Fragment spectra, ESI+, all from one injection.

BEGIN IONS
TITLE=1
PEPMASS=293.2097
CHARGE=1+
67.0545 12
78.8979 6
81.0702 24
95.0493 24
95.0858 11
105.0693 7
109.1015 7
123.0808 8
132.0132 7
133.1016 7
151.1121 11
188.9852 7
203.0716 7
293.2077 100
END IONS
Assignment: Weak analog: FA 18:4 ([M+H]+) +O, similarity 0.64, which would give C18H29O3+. Tentative formulas, best first: C18H29O3+ 0.31. Small ions: 151.1121 C10H15O+, 133.1016 C10H13+, 123.0808 C8H11O+, 109.1015 C8H13+, 105.0693 C8H9+, 95.0858 C7H11+, 95.0493 C6H7O+, 81.0702 C6H9+, 67.0545 C5H7+. Observed at 384 s.

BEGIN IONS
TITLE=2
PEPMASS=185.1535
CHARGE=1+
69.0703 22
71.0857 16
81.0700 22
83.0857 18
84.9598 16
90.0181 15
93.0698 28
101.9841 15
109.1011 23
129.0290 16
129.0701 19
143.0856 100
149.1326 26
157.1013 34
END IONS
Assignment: C11H21O2+; most likely C11H20O2 as [M+H]+. No structure assigned. Observed at 395 s.

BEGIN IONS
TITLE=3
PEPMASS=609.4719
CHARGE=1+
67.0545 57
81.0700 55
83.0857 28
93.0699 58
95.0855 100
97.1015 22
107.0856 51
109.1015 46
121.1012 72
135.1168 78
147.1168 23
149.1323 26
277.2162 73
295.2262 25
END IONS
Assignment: Tentative formulas, best first: C36H65O7+ 0.88. Top candidate: [M+H]+ of C36H64O7. Assuming C36H65O7+: fragment formulas: 295.2262 C18H31O3+, 277.2162 C18H29O2+, 149.1323 C11H17+, 147.1168 C11H15+, 135.1168 C10H15+, 121.1012 C9H13+, 109.1015 C8H13+, 107.0856 C8H11+, 97.1015 C7H13+, 95.0855 C7H11+, 93.0699 C7H9+, 83.0857 C6H11+, 81.0700 C6H9+, 67.0545 C5H7+. Observed at 405 s.

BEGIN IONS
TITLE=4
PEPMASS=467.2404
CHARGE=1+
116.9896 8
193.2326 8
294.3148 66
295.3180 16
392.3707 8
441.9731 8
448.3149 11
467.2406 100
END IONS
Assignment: Best ion formula, uncertain: C26H36NaO6+. This ion alone may not settle the call. Observed at 420 s.

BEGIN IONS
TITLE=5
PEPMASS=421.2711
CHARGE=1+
57.0704 9 C4H9+
69.0701 8 C5H9+
71.0858 21 C5H11+
81.0701 6 C6H9+
85.1018 6 C6H13+
95.0855 23 C7H11+
97.1023 7
98.9841 27 H4O4P+
109.1013 10 C8H13+
155.0102 100 C3H8O5P+
165.0916 24 C10H13O2+
177.0888 6
237.8897 6
269.7964 6
END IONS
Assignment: Best ion formula, uncertain: C21H42O6P+. Observed at 447 s.
Chance of each structure for C21H41O6P [M+H]+: CPA(18:0/0:0), CCCCCCCCCCCCCCCCCC(=O)OCC1COP(=O)(O)O1 (23%); something else (77%)

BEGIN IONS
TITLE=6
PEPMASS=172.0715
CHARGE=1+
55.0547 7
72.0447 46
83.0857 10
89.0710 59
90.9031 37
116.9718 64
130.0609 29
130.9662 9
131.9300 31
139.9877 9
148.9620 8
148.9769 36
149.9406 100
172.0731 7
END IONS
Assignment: Best ion formula, uncertain: C6H10N3O3+. Some main peaks are unassigned, so the spectrum may be mixed. Observed at 704 s.

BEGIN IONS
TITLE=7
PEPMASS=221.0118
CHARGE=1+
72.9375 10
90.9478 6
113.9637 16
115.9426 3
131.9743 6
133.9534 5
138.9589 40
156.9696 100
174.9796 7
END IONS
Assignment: Reads as inorganic or metal-containing ion. Observed at 705 s.

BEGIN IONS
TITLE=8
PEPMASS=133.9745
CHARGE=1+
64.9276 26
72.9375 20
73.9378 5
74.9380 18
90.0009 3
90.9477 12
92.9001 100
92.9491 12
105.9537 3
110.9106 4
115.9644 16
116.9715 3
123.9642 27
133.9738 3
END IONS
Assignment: Reads as inorganic or metal-containing ion. Observed at 721 s.

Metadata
Source: Mus musculus
Acquired on: Q Exactive
Sample: social defeat: SD; latitude and longitude as deposited: 40.10 N, 107.25 W; time: day -1; material: feces; strain: C57BL/6N; treatment: heat-killed Mycobacterium vaccae immunization (vs vehicle); method: C18 reverse phase, positive mode, Q Exactive; setting: chronic disruption of rhythms
Data set: ONR Primary - Stool
